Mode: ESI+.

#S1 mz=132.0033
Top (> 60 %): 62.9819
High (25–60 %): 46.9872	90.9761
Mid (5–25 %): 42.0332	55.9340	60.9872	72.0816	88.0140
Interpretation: Reads as inorganic or metal-containing ion. Estimated probability 0.80. Retention 4.7 min.

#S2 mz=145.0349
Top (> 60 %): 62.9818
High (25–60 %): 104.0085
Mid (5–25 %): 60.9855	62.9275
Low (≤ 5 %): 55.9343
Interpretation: Reads as inorganic or metal-containing ion. This scan alone may not settle the call. Estimated probability 0.78. Retention 4.8 min.

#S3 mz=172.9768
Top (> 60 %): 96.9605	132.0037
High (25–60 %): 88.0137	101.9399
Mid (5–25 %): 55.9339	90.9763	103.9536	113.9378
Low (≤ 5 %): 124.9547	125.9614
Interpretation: Reads as inorganic or metal-containing ion. Estimated probability 0.80. Retention 4.8 min.

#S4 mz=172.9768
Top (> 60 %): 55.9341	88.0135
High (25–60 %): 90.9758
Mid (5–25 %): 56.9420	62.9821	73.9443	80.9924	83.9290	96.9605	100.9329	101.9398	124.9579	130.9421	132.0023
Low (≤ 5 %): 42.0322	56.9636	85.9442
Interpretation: Reads as inorganic or metal-containing ion. Estimated probability 0.80. Retention 4.8 min.

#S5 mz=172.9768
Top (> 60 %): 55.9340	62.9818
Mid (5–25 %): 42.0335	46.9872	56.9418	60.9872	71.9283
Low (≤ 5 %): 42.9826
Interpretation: Reads as inorganic or metal-containing ion. Estimated probability 0.80. Retention 4.8 min.

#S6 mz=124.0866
Top (> 60 %): 42.0333 [C2H4N+ (C4H6N2 lost)]
Mid (5–25 %): 55.9340	67.9323	110.9440
Interpretation: C6H10N3+; most likely C6H9N3 as [M+H]+. No structure assigned. Estimated probability 0.77. Retention 4.8 min.
Ranked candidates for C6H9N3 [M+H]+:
  33% benzene-1,3,5-triamine, Nc1cc(N)cc(N)c1
  7% benzene-1,2,4-triamine, Nc1ccc(N)c(N)c1
  6% 3,3'-Iminobispropanenitrile, N#CCCNCCC#N
  5% 2-amino-4,6-dimethylpyrimidine, Cc1cc(C)nc(N)n1
  3% 2,5-dimethylpyrimidin-4-amine, Cc1ncc(C)c(N)n1
  46% none of these

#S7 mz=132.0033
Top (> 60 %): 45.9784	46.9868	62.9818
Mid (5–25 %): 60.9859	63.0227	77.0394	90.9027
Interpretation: Reads as inorganic or metal-containing ion. Estimated probability 0.80. Retention 4.8 min.

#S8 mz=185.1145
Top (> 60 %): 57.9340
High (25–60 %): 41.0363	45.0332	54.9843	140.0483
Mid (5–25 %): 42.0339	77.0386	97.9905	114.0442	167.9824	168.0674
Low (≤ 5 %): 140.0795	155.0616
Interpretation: Reads as inorganic or metal-containing ion. This scan alone may not settle the call. Estimated probability 0.78. Retention 4.8 min.

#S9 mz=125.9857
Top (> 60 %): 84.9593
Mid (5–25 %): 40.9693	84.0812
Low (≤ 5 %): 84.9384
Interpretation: Reads as inorganic or metal-containing ion. Estimated probability 0.80. Retention 4.8 min.

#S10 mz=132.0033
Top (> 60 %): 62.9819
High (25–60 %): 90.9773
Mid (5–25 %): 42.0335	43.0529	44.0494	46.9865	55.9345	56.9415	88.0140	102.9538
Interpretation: Probably not a sample metabolite as such: salt cluster ion, C3H4NO2Na2+. Estimated probability 0.97. Retention 4.8 min.

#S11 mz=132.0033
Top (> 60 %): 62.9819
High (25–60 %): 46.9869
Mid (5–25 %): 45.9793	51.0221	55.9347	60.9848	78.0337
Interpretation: Reads as inorganic or metal-containing ion. Estimated probability 0.80. Retention 4.8 min.

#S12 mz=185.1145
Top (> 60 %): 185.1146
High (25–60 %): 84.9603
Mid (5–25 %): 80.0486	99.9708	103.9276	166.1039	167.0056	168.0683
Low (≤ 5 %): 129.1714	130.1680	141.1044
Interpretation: Reads as inorganic or metal-containing ion. This scan alone may not settle the call. Estimated probability 0.78. Retention 4.8 min.

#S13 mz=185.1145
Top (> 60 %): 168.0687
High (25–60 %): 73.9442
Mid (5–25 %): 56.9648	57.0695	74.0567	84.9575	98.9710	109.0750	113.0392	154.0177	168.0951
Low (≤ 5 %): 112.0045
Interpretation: Reads as inorganic or metal-containing ion. This scan alone may not settle the call. Estimated probability 0.78. Retention 4.8 min.

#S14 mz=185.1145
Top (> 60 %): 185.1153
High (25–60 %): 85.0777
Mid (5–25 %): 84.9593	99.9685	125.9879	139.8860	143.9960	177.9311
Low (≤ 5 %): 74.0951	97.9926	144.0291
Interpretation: Reads as inorganic or metal-containing ion. This scan alone may not settle the call. Estimated probability 0.78. Retention 4.8 min.

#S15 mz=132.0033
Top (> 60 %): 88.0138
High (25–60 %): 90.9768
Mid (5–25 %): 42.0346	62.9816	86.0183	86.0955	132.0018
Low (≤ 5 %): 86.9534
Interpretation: Probably not a sample metabolite as such: salt cluster ion, C3H4NO2Na2+. This scan alone may not settle the call. Estimated probability 0.95. Retention 4.8 min.

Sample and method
Organism or sample type: Aspergillus section Flavi
Acquired on: Agilent Quadrupole Time-of-Flight LC/MS
Extract: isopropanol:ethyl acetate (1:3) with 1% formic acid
Material: agar culture plugs
Medium: Czapek yeast agar (CYA)
Time: 7 days
Title: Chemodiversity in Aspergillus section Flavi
